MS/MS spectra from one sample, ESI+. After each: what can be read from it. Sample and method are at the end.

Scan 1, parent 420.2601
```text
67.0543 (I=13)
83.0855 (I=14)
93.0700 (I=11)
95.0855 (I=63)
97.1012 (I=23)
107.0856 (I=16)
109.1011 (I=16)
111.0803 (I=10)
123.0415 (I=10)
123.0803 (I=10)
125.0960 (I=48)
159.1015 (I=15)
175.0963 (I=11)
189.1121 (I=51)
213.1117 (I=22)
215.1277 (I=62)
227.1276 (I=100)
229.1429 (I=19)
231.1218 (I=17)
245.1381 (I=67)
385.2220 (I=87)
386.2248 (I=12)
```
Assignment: Tentative composition C20H38NO8+. Eluted at 4.8 min.
Peaks: 385.2220 C20H33O7+ loss of H2O + NH3; 245.1381 C12H21O5+; 231.1218 C11H19O5+; 229.1429 C12H21O4+; 227.1276 C12H19O4+; 215.1277 C11H19O4+; 213.1117 C11H17O4+; 189.1121 C9H17O4+; 175.0963 C8H15O4+; 159.1015 C8H15O3+; 125.0960 C8H13O+; 123.0803 C8H11O+; 111.0803 C7H11O+; 109.1011 C8H13+; 107.0856 C8H11+; 97.1012 C7H13+; 95.0855 C7H11+; 93.0700 C7H9+; 83.0855 C6H11+; 67.0543 C5H7+

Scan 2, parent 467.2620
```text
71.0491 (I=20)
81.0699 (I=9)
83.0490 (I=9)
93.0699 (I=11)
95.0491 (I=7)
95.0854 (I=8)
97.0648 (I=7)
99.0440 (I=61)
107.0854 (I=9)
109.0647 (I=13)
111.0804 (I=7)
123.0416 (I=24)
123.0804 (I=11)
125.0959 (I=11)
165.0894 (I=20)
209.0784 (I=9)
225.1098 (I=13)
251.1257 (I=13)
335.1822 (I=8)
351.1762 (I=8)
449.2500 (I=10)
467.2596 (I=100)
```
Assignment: By mass alone: 125.0959 C8H13O+, 123.0804 C8H11O+, 111.0804 C7H11O+, 109.0647 C7H9O+, 107.0854 C8H11+, 99.0440 C5H7O2+, 97.0648 C6H9O+, 95.0854 C7H11+, 95.0491 C6H7O+, 93.0699 C7H9+, 83.0490 C5H7O+, 81.0699 C6H9+, 71.0491 C4H7O+. Tentative formulas, best first: C23H40NaO8+ 0.14; C24H36N4NaO4+ 0.10. Eluted at 4.8 min.

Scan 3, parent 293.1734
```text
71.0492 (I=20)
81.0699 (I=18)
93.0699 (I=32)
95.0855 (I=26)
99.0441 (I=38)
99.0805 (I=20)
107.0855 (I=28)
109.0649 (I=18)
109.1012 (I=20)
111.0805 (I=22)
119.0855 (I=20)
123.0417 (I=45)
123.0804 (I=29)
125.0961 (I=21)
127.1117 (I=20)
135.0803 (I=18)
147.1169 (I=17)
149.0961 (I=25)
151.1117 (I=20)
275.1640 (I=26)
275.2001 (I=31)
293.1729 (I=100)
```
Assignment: Tentative composition C17H25O4+. A better scan would help confirm this. Eluted at 4.8 min.
Peaks: 293.1729 C17H25O4+ precursor; 275.1640 C17H23O3+ loss of H2O; 151.1117 C10H15O+; 149.0961 C10H13O+; 147.1169 C11H15+; 135.0803 C9H11O+; 127.1117 C8H15O+; 125.0961 C8H13O+; 123.0804 C8H11O+; 119.0855 C9H11+; 111.0805 C7H11O+; 109.1012 C8H13+; 109.0649 C7H9O+; 107.0855 C8H11+; 99.0805 C6H11O+; 99.0441 C5H7O2+; 95.0855 C7H11+; 93.0699 C7H9+; 81.0699 C6H9+; 71.0492 C4H7O+

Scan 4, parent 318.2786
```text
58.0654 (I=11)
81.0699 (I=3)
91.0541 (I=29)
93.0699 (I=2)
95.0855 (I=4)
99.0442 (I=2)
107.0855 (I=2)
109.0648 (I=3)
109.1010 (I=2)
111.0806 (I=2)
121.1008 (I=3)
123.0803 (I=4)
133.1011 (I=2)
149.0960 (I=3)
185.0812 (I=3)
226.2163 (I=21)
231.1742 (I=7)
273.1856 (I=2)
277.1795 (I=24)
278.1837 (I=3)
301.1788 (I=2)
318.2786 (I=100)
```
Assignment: C21H36NO+; most likely C21H36NO as [M]+. No structure assigned. Eluted at 4.8 min.
Peaks: 318.2786 C21H36NO+ precursor; 231.1742 C16H23O+ loss of C5H13N; 226.2163 C14H28NO+ loss of C7H8; 149.0960 C10H13O+; 133.1011 C10H13+; 123.0803 C8H11O+; 121.1008 C9H13+; 111.0806 C7H11O+; 109.1010 C8H13+; 109.0648 C7H9O+; 107.0855 C8H11+; 95.0855 C7H11+; 93.0699 C7H9+; 91.0541 C7H7+; 81.0699 C6H9+; 58.0654 C3H8N+
Possible structures for C21H36NO [M]+ (probability): CC(=O)CCCCCCCCCC[N+](C)(C)Cc1ccccc1 (in silico) 0.18; other 0.82

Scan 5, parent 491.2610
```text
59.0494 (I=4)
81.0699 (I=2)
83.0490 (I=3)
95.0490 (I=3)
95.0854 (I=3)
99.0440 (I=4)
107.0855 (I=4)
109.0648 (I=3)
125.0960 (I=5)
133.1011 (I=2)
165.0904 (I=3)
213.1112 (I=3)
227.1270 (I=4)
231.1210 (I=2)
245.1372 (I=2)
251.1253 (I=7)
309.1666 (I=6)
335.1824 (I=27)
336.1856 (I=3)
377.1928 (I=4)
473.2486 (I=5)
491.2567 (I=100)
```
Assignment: By mass alone: 133.1011 C10H13+, 125.0960 C8H13O+, 109.0648 C7H9O+, 107.0855 C8H11+, 99.0440 C5H7O2+, 95.0854 C7H11+, 95.0490 C6H7O+, 83.0490 C5H7O+, 81.0699 C6H9+, 59.0494 C3H7O+. Eluted at 4.8 min.

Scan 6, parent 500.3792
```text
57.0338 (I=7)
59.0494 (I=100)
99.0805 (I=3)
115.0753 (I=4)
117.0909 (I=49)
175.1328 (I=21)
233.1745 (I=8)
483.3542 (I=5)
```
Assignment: Likely PPG (8), CC(O)COC(C)COC(C)COC(C)COC(C)COC(C)COC(C)COC(C)CO (C24H50O9, [M+NH4]+). Likely class: Organooxygen compounds. Eluted at 4.8 min.
Peaks: 233.1745 C12H25O4+; 175.1328 C9H19O3+; 117.0909 C6H13O2+; 115.0753 C6H11O2+; 59.0494 C3H7O+; 57.0338 C3H5O+
Possible structures for C24H50O9 [M+NH4]+ (probability): PPG (8), CC(O)COC(C)COC(C)COC(C)COC(C)COC(C)COC(C)COC(C)CO 0.71; CC(O)COC(C)COC(C)COC(C)COCC(C)OCC(C)OCC(C)OCC(C)O 0.06; other 0.23

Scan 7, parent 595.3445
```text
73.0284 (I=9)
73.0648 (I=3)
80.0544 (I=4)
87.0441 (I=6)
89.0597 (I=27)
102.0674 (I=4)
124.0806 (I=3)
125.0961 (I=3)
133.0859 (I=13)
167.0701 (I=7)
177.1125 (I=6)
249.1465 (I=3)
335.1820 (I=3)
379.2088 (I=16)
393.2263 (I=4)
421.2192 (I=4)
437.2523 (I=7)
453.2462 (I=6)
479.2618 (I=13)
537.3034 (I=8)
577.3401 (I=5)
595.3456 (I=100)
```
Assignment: C30H52NaO10+; most likely C30H52O10 as [M+Na]+. No structure assigned. A better scan would help confirm this. Eluted at 4.8 min.
Peaks: 595.3456 C30H52NaO10+ precursor; 537.3034 C27H46NaO9+ loss of C3H6O; 479.2618 C24H40NaO8+; 453.2462 C22H38NaO8+; 437.2523 C24H37O7+; 421.2192 C21H34NaO7+; 393.2263 C22H33O6+; 379.2088 C19H32NaO6+; 335.1820 C17H28NaO5+; 249.1465 C13H22NaO3+; 177.1125 C8H17O4+; 167.0701 C9H11O3+; 133.0859 C6H13O3+; 125.0961 C8H13O+; 89.0597 C4H9O2+; 87.0441 C4H7O2+; 73.0648 C4H9O+; 73.0284 C3H5O2+

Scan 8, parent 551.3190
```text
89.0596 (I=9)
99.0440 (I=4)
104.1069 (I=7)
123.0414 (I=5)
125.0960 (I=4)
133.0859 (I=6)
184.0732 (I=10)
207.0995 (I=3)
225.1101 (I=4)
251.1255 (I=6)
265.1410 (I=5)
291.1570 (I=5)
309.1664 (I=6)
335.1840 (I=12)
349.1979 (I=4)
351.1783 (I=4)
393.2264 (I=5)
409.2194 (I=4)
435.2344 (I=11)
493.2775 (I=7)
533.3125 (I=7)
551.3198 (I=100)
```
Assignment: By mass alone: 133.0859 C6H13O3+, 125.0960 C8H13O+, 104.1069 C5H14NO+, 99.0440 C5H7O2+, 89.0596 C4H9O2+. Eluted at 4.8 min.

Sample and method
Source given for the study: built environment
MS platform: Q Exactive
Setting: teaching building
Surface location: floor_addIfOfficeOrLab
Method: C18 positive ESI Q Exactive Plus
Material: metal surface swab
Extract: 50% ethanol
Dataset: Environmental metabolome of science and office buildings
